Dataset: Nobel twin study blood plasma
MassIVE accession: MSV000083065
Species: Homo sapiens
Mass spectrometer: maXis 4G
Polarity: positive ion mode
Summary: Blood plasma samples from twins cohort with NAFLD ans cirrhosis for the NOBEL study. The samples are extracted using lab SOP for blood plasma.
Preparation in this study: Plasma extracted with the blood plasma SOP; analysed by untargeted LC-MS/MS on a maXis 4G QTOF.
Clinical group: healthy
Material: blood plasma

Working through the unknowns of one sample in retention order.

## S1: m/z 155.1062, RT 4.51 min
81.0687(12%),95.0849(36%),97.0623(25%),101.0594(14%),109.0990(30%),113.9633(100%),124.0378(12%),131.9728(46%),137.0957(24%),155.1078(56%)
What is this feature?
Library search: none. No confident formula. Neutral losses: H2O to 137.0957, C2H4O2 to 95.0849. Low-mass fragments fit 137.0957 C9H13O+, 101.0594 C5H9O2+, 95.0849 C7H11+.

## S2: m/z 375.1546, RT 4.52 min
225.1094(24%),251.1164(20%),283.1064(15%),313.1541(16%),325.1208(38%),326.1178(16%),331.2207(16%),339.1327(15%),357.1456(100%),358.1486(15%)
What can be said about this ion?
Ion formula probably C19H23N2O6+.

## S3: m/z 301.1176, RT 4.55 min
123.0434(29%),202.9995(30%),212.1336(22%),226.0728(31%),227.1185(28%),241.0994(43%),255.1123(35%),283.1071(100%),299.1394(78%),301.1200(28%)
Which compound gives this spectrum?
Ion formula C16H17N2O4+; adduct and structure open.
